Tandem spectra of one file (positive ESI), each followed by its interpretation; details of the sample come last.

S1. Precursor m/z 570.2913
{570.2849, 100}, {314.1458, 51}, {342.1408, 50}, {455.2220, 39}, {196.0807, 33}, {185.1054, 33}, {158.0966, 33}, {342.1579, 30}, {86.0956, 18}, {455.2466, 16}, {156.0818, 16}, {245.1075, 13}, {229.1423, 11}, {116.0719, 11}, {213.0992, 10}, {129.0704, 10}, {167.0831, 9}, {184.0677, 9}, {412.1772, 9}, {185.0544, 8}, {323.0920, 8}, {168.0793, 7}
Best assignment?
Fragments with one fitting formula: 158.0966 C11H12N+, 156.0818 C11H10N+, 129.0704 C10H9+, 116.0719 C5H10NO2+, 86.0956 C5H12N+. Often a marker: 86.0956 (leucine or isoleucine immonium); isomers are possible. Eluted at 16.1 min.

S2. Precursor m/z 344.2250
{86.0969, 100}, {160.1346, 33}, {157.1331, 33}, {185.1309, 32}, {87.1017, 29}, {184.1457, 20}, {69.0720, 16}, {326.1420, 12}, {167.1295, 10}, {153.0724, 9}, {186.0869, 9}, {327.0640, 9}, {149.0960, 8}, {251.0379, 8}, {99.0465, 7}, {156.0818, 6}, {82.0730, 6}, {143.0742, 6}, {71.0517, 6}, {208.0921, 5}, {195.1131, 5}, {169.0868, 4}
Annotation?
Fragments with one fitting formula: 156.0818 C11H10N+, 86.0969 C5H12N+. Often a marker: 86.0969 (leucine or isoleucine immonium); isomers are possible. Eluted at 16.1 min.

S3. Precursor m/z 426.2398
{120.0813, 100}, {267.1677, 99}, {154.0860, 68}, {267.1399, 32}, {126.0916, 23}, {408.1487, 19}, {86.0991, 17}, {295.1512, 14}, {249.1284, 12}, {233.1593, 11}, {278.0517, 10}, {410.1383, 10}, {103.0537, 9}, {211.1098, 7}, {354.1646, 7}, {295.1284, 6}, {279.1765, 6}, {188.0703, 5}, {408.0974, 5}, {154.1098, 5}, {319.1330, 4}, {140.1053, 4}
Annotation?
Fragments with one fitting formula: 120.0813 C8H10N+, 103.0537 C8H7+. Often a marker: 120.0813 (phenylalanine immonium); isomers are possible. Eluted at 16.1 min.

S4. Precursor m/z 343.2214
{86.0975, 100} C5H12N+, {184.1324, 45} C10H18NO2+ (loss of C7H13NO3), {99.0460, 37}, {166.1208, 13}, {212.1349, 9}, {71.0504, 8}, {214.1461, 6}, {132.1028, 6} C6H14NO2+, {69.0747, 4}, {98.0539, 4}, {289.1859, 4}
Annotation?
Ion C17H31N2O5+, likely [M+H]+ of C17H30N2O5; structure open. This ion alone may not settle the call. Eluted at 16.1 min.

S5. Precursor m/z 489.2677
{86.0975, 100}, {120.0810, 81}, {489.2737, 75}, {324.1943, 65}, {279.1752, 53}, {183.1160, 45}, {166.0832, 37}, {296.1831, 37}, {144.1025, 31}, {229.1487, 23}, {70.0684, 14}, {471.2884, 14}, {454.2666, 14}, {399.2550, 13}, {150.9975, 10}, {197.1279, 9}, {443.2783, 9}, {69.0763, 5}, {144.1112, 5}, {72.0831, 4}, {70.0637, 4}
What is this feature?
Fragments with one fitting formula: 144.1025 C7H14NO2+, 120.0810 C8H10N+, 86.0975 C5H12N+. Often a marker: 120.0810 (phenylalanine immonium), 86.0975 (leucine or isoleucine immonium); isomers are possible. Eluted at 16.1 min.

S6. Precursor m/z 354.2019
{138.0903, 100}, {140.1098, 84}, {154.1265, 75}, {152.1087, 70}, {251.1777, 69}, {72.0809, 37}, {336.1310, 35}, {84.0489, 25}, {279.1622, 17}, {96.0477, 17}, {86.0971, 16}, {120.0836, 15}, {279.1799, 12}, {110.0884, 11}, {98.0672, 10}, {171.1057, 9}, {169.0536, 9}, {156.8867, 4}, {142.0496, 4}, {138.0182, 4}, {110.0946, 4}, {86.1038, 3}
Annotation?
Tentative composition C17H28N3O5+. This spectrum alone may not be enough to confirm it. Eluted at 16.2 min.

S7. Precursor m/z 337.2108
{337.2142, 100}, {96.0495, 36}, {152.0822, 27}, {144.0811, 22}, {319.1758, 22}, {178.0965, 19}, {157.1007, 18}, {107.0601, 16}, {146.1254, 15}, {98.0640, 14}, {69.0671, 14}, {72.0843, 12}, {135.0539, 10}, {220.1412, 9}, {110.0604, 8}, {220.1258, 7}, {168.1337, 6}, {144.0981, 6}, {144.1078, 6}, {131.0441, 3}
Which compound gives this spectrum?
Fragments with one fitting formula: 157.1007 C12H13+, 144.0811 C10H10N+, 107.0601 C6H7N2+. Eluted at 16.2 min.

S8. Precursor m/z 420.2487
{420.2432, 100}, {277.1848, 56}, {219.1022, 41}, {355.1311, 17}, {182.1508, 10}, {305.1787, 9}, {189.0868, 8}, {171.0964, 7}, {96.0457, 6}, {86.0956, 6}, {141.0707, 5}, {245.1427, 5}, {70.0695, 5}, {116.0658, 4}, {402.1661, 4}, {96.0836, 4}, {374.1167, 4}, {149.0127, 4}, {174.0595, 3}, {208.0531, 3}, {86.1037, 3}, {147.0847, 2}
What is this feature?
Fragments with one fitting formula: 141.0707 C11H9+, 86.0956 C5H12N+. Eluted at 16.2 min.

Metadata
Source given for the study: vinegar
Instrument: Agilent 5977B,  TripleTOF5600
This injection: material: commercial vinegar
Data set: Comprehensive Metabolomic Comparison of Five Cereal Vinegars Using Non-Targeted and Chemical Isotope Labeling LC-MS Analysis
Keywords: GC-MS, LC-MS
